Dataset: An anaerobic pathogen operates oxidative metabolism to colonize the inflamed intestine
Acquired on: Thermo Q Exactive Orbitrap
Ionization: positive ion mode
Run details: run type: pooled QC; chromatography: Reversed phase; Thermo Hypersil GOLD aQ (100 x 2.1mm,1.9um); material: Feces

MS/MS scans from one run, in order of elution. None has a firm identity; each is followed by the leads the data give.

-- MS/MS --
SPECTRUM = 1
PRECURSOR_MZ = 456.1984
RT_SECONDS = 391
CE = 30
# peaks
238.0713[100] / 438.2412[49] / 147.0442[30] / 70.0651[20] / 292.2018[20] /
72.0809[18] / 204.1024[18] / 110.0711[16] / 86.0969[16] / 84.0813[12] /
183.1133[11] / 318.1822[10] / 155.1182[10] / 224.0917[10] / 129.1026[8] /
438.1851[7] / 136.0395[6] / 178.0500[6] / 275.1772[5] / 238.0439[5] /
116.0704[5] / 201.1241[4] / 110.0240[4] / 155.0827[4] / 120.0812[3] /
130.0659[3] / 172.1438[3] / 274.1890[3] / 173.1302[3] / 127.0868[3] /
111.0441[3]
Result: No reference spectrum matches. No confident formula. Fragments with one fitting formula: 155.1182 C8H15N2O+, 129.1026 C6H13N2O+, 116.0704 C5H10NO2+, 110.0711 C5H8N3+, 86.0969 C5H12N+, 84.0813 C5H10N+, 72.0809 C4H10N+, 70.0651 C4H8N+. Often a marker: 110.0711 (histidine immonium), 86.0969 (leucine or isoleucine immonium), 70.0651 (proline immonium); isomers are possible. The spectrum may be mixed.

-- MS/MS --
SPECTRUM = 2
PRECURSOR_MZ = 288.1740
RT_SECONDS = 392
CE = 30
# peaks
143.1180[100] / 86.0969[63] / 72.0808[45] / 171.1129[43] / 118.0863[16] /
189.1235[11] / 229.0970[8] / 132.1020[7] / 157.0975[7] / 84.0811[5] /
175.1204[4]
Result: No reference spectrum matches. Formula candidates: C13H26N3O2S+ 0.51. Top candidate: [M+H]+ of C13H25N3O2S. Under C13H26N3O2S+: peaks explained: 171.1129 C8H15N2O2+, 157.0975 C7H13N2O2+, 143.1180 C7H15N2O+, 132.1020 C6H14NO2+, 118.0863 C5H12NO2+, 86.0969 C5H12N+, 84.0811 C5H10N+, 72.0808 C4H10N+. The spectrum may be mixed.

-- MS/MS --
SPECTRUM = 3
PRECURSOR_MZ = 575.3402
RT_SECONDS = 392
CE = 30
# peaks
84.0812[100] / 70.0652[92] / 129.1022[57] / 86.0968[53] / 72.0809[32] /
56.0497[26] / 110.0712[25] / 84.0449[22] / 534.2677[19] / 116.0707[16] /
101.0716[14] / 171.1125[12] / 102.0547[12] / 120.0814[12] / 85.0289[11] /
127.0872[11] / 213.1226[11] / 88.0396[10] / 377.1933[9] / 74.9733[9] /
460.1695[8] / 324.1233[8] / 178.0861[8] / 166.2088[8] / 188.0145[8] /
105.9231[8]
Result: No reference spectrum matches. Formula candidates: C25H47N6O9+ 0.43. Fragments with one fitting formula: 129.1022 C6H13N2O+, 127.0872 C6H11N2O+, 120.0814 C8H10N+, 116.0707 C5H10NO2+, 110.0712 C5H8N3+, 102.0547 C4H8NO2+, 88.0396 C3H6NO2+, 86.0968 C5H12N+, 85.0289 C4H5O2+, 84.0812 C5H10N+, 84.0449 C4H6NO+, 72.0809 C4H10N+, 70.0652 C4H8N+, 56.0497 C3H6N+. Often a marker: 110.0712 (histidine immonium), 86.0968 (leucine or isoleucine immonium), 84.0812 (lysine or pipecolate immonium); isomers are possible.

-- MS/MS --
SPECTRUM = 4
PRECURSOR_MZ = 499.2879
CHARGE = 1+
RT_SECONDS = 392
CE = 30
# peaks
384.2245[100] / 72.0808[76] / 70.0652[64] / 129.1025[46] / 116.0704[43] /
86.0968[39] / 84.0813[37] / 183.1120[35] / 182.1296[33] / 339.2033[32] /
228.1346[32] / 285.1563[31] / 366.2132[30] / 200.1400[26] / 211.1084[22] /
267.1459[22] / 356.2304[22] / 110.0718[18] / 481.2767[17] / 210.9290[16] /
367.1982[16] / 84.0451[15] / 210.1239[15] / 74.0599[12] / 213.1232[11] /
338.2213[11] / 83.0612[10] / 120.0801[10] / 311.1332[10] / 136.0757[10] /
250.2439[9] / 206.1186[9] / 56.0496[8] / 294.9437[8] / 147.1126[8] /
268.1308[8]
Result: Likely formula C22H38N6O7 ([M+H]+, ion C22H39N6O7+). Likely class: Polypeptides. (p = 0.83).
Peak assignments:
56.0496 C3H6N+
70.0652 C4H8N+
72.0808 C4H10N+
74.0599 C3H8NO+
83.0612 C4H7N2+
84.0451 C4H6NO+
84.0813 C5H10N+
86.0968 C5H12N+
110.0718 C5H8N3+
116.0704 C5H10NO2+
120.0801 C8H10N+
129.1025 C6H13N2O+
136.0757 C8H10NO+
147.1126 C6H15N2O2+
182.1296 C9H16N3O+
200.1400 C9H18N3O2+
206.1186 C12H16NO2+
210.1239 C10H16N3O2+
211.1084 C10H15N2O3+
213.1232 C10H17N2O3+
228.1346 C10H18N3O3+
267.1459 C12H19N4O3+
285.1563 C12H21N4O4+
339.2033 C16H27N4O4+
356.2304 C16H30N5O4+
366.2132 C17H28N5O4+
367.1982 C17H27N4O5+
384.2245 C17H30N5O5+
481.2767 C22H37N6O6+ (H2O lost)
Candidates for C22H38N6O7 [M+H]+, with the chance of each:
CC(C)C(NC(=O)C(N)CCC(N)=O)C(=O)NCC(=O)NC(C(=O)N1CCCC1C(=O)O)C(C)C (in silico) (0.12)
not listed (0.88)

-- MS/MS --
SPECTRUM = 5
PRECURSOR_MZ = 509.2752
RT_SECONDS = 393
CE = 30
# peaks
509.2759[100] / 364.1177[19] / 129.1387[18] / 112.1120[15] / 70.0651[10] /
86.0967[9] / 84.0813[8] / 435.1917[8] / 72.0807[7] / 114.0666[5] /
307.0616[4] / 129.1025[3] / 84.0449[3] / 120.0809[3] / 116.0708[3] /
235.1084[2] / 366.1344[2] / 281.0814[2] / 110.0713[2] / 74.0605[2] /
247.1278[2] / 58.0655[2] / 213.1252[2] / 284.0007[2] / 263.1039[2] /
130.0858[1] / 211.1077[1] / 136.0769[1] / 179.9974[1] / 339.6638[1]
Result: Likely formula C28H36N4O5 ([M+H]+, ion C28H37N4O5+). This scan alone may not settle the call. (p = 0.92).
Peak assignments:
58.0655 C3H8N+
70.0651 C4H8N+
72.0807 C4H10N+
74.0605 C3H8NO+
84.0449 C4H6NO+
84.0813 C5H10N+
86.0967 C5H12N+
110.0713 C5H8N3+
112.1120 C7H14N+
114.0666 C4H8N3O+
116.0708 C5H10NO2+
120.0809 C8H10N+
129.1025 C6H13N2O+
129.1387 C7H17N2+
130.0858 C6H12NO2+
211.1077 C10H15N2O3+
235.1084 C12H15N2O3+
281.0814 C17H13O4+
364.1177 C21H18NO5+
366.1344 C21H20NO5+
435.1917 C25H27N2O5+ (C3H10N2 lost)
509.2759 precursor

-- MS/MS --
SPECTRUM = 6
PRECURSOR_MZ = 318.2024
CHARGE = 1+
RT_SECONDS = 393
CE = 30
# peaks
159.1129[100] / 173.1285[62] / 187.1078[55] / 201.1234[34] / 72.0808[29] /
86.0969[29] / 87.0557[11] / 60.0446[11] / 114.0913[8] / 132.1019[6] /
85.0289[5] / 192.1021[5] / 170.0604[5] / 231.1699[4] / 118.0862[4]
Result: Likely formula C14H27N3O5 ([M+H]+, ion C14H28N3O5+). Likely class: Carboxylic acids and derivatives. (p = 0.95).
Peak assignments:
60.0446 C2H6NO+
72.0808 C4H10N+
85.0289 C4H5O2+
86.0969 C5H12N+
87.0557 C3H7N2O+
114.0913 C6H12NO+
132.1019 C6H14NO2+
159.1129 C7H15N2O2+
170.0604 C11H8NO+
173.1285 C8H17N2O2+
187.1078 C8H15N2O3+
192.1021 C11H14NO2+
201.1234 C9H17N2O3+
Candidates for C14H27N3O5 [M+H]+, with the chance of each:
Ser-Val-Leu, CC(C)CC(NC(=O)C(NC(=O)C(N)CO)C(C)C)C(=O)O (0.25)
Ser-Val-Ile, CCC(C)C(NC(=O)C(NC(=O)C(N)CO)C(C)C)C(=O)O (0.12)
not listed (0.63)

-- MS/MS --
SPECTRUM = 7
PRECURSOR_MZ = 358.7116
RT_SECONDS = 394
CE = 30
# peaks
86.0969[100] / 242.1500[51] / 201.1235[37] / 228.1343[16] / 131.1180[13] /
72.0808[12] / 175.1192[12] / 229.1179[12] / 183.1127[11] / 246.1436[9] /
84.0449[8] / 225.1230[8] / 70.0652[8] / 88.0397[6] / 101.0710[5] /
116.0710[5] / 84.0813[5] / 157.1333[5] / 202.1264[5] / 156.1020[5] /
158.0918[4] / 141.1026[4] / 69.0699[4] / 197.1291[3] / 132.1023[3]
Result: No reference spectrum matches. No confident formula. Fragments with one fitting formula: 157.1333 C8H17N2O+, 131.1180 C6H15N2O+, 116.0710 C5H10NO2+, 101.0710 C4H9N2O+, 88.0397 C3H6NO2+, 86.0969 C5H12N+, 84.0813 C5H10N+, 84.0449 C4H6NO+, 72.0808 C4H10N+, 70.0652 C4H8N+. Often a marker: 86.0969 (leucine or isoleucine immonium); isomers are possible. The spectrum may be mixed.

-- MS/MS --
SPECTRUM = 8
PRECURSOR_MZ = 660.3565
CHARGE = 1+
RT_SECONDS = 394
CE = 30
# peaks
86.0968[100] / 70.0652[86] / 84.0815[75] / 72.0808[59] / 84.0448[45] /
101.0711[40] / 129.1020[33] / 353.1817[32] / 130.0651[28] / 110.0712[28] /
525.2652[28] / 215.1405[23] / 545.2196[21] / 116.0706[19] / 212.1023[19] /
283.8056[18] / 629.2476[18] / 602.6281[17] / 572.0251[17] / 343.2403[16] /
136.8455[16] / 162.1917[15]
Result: Ion formula probably C28H50N7O11+. The call may need more than this one scan. (p = 0.81).
Peak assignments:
70.0652 C4H8N+
72.0808 C4H10N+
84.0448 C4H6NO+
84.0815 C5H10N+
86.0968 C5H12N+
101.0711 C4H9N2O+
110.0712 C5H8N3+
116.0706 C5H10NO2+
129.1020 C6H13N2O+
130.0651 C9H8N+
212.1023 C9H14N3O3+
525.2652 C20H39N5O11+•
545.2196 C21H33N6O11+

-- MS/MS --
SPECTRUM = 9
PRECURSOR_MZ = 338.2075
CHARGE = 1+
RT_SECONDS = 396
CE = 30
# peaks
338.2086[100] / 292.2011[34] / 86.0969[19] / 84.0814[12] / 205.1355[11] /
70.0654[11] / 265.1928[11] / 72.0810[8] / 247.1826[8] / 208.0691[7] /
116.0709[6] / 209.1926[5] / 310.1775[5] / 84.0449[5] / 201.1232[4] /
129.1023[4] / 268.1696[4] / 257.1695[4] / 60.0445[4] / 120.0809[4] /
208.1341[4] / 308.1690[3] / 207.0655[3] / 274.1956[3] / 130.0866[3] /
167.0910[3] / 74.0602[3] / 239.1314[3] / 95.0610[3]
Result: Ion formula probably C17H28N3O4+. (p = 0.78).
Peak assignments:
60.0445 C2H6NO+
70.0654 C4H8N+
72.0810 C4H10N+
74.0602 C3H8NO+
84.0449 C4H6NO+
84.0814 C5H10N+
86.0969 C5H12N+
95.0610 C5H7N2+
116.0709 C5H10NO2+
120.0809 C8H10N+
129.1023 C6H13N2O+
130.0866 C6H12NO2+
201.1232 C9H17N2O3+
207.0655 C11H11O4+
208.1341 C12H18NO2+
310.1775 C15H24N3O4+ (C2H4 lost)
338.2086 precursor

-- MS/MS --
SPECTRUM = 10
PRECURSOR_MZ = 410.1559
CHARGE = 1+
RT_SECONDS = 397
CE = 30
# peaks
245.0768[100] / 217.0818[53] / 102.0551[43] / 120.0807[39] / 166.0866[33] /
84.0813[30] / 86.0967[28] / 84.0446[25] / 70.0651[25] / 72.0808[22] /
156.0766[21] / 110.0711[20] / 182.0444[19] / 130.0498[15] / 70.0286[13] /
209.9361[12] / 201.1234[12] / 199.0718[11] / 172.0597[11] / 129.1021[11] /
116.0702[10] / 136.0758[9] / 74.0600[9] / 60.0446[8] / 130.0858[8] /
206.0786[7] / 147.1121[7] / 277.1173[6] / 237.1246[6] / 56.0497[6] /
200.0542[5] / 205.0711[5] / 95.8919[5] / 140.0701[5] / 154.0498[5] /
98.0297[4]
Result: Tentatively Asp-Glu-Phe, NC(CC(=O)O)C(=O)NC(CCC(=O)O)C(=O)NC(Cc1ccccc1)C(=O)O or a related isomer (C18H23N3O8, [M+H]+). (p = 0.52).
Peak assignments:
56.0497 C3H6N+
60.0446 C2H6NO+
70.0286 C3H4NO+
70.0651 C4H8N+
72.0808 C4H10N+
74.0600 C3H8NO+
84.0446 C4H6NO+
84.0813 C5H10N+
86.0967 C5H12N+
102.0551 C4H8NO2+
110.0711 C5H8N3+
116.0702 C5H10NO2+
120.0807 C8H10N+
129.1021 C6H13N2O+
130.0498 C5H8NO3+
130.0858 C6H12NO2+
136.0758 C8H10NO+
140.0701 C7H10NO2+
147.1121 C6H15N2O2+
154.0498 C7H8NO3+
156.0766 C6H10N3O2+
166.0866 C9H12NO2+
172.0597 C7H10NO4+
182.0444 C8H8NO4+
199.0718 C8H11N2O4+
201.1234 C9H17N2O3+
205.0711 C8H13O6+
217.0818 C8H13N2O5+
245.0768 C9H13N2O6+
Candidates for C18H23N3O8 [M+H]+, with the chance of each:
Asp-Glu-Phe, NC(CC(=O)O)C(=O)NC(CCC(=O)O)C(=O)NC(Cc1ccccc1)C(=O)O (0.21)
Glu-Asp-Phe, NC(CCC(=O)O)C(=O)NC(CC(=O)O)C(=O)NC(Cc1ccccc1)C(=O)O (0.12)
not listed (0.67)

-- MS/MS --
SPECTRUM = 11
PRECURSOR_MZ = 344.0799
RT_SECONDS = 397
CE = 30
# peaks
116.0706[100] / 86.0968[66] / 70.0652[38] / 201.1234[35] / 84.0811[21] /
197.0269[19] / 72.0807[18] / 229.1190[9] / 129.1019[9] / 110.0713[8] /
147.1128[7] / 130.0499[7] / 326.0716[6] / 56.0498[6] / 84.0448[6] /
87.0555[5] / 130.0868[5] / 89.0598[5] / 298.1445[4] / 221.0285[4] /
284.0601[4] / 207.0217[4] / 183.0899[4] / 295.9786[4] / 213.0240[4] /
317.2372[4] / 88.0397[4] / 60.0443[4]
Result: Likely formula C14H17NO7S ([M+H]+, ion C14H18NO7S+). Likely class: Carboxylic acids and derivatives. This scan alone may not settle the call. (p = 0.92) The spectrum may be mixed.
Peak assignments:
56.0498 C3H6N+
70.0652 C4H8N+
72.0807 C4H10N+
84.0448 C4H6NO+
84.0811 C5H10N+
86.0968 C5H12N+
89.0598 C4H9O2+
116.0706 C5H10NO2+
130.0499 C5H8NO3+
130.0868 C6H12NO2+
197.0269 C9H9O3S+

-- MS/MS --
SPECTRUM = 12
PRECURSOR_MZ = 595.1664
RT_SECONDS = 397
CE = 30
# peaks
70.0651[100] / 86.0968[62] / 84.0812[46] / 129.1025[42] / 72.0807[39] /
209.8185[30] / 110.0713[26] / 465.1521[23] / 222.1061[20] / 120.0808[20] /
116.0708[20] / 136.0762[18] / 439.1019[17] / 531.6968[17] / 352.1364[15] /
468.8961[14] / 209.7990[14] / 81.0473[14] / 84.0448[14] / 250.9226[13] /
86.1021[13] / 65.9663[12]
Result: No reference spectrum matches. No confident formula. Fragments with one fitting formula: 136.0762 C8H10NO+, 129.1025 C6H13N2O+, 120.0808 C8H10N+, 116.0708 C5H10NO2+, 110.0713 C5H8N3+, 86.0968 C5H12N+, 84.0812 C5H10N+, 84.0448 C4H6NO+, 72.0807 C4H10N+, 70.0651 C4H8N+. Often a marker: 136.0762 (tyrosine immonium), 120.0808 (phenylalanine immonium), 110.0713 (histidine immonium); isomers are possible.

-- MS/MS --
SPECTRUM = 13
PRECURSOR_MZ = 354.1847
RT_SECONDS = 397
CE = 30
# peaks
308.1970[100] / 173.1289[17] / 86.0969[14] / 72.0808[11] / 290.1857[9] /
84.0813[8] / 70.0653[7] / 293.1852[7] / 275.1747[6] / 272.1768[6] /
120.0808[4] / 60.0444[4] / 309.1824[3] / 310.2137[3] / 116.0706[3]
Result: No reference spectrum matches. Formula candidates: C17H28N3O3S+ 0.63. Top candidate: [M+H]+ of C17H27N3O3S. Under C17H28N3O3S+: peaks explained: 308.1970 C16H26N3O3+, 293.1852 C16H25N2O3+, 290.1857 C16H24N3O2+, 275.1747 C16H23N2O2+, 272.1768 C16H22N3O+, 173.1289 C8H17N2O2+, 86.0969 C5H12N+, 84.0813 C5H10N+, 72.0808 C4H10N+, 70.0653 C4H8N+.

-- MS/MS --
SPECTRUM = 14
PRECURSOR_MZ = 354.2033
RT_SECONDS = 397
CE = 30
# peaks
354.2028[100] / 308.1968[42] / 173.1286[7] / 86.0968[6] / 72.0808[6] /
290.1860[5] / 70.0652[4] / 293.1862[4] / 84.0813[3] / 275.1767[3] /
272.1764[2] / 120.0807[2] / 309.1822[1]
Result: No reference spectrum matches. Formula candidates: C17H28N3O5+ 0.69. Top candidate: [M+H]+ of C17H27N3O5. Under C17H28N3O5+: fragment formulas: 308.1968 C16H26N3O3+, 293.1862 C16H25N2O3+, 290.1860 C16H24N3O2+, 272.1764 C16H22N3O+, 173.1286 C8H17N2O2+, 120.0807 C8H10N+, 86.0968 C5H12N+, 84.0813 C5H10N+, 72.0808 C4H10N+, 70.0652 C4H8N+. Precursor loses CH2O2 to 308.1968.

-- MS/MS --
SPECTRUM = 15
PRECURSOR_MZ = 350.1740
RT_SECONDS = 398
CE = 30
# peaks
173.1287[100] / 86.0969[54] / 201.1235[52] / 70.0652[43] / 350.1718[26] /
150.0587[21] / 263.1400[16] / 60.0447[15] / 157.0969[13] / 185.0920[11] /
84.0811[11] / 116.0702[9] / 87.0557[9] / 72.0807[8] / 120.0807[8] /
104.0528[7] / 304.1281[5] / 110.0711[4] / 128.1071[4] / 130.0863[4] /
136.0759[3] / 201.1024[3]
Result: Likely formula C14H27N3O5S ([M+H]+, ion C14H28N3O5S+). Likely class: Carboxylic acids and derivatives. (p = 0.99).
Peak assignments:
60.0447 C2H6NO+
70.0652 C4H8N+
72.0807 C4H10N+
84.0811 C5H10N+
86.0969 C5H12N+
87.0557 C3H7N2O+
104.0528 C4H10NS+
110.0711 C5H8N3+
116.0702 C5H10NO2+
120.0807 C8H10N+
128.1071 C7H14NO+
150.0587 C5H12NO2S+
157.0969 C7H13N2O2+
173.1287 C8H17N2O2+
185.0920 C8H13N2O3+
201.1235 C9H17N2O3+
263.1400 C14H19N2O3+ (H9NO2S lost)
350.1718 precursor
Candidates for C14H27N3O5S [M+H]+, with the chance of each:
Ser-Ile-Met, CCC(C)C(NC(=O)C(N)CO)C(=O)NC(CCSC)C(=O)O (0.30)
Ser-Leu-Met, CSCCC(NC(=O)C(CC(C)C)NC(=O)C(N)CO)C(=O)O (0.16)
not listed (0.54)

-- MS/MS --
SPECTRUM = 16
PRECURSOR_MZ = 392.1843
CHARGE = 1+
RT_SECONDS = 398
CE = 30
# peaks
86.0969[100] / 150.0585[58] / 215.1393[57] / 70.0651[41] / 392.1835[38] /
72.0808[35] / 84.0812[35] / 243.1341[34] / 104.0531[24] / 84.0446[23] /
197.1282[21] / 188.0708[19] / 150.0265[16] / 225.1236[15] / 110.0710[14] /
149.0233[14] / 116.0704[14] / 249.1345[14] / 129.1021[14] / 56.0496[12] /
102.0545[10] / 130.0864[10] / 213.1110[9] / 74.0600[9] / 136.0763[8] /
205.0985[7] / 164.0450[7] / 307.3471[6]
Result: Tentatively Glu-Leu-Met, CSCCC(NC(=O)C(CC(C)C)NC(=O)C(N)CCC(=O)O)C(=O)O or a related isomer (C16H29N3O6S, [M+H]+). Likely class: Polypeptides. (p = 0.52).
Peak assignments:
56.0496 C3H6N+
70.0651 C4H8N+
72.0808 C4H10N+
74.0600 C3H8NO+
84.0446 C4H6NO+
84.0812 C5H10N+
86.0969 C5H12N+
102.0545 C4H8NO2+
104.0531 C4H10NS+
110.0710 C5H8N3+
116.0704 C5H10NO2+
129.1021 C6H13N2O+
130.0864 C6H12NO2+
136.0763 C8H10NO+
149.0233 C8H5O3+
150.0585 C5H12NO2S+
164.0450 C7H6N3O2+
188.0708 C11H10NO2+
197.1282 C10H17N2O2+
215.1393 C10H19N2O3+
225.1236 C11H17N2O3+
243.1341 C11H19N2O4+
392.1835 precursor
Candidates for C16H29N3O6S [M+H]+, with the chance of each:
Glu-Leu-Met, CSCCC(NC(=O)C(CC(C)C)NC(=O)C(N)CCC(=O)O)C(=O)O (0.41)
not listed (0.59)
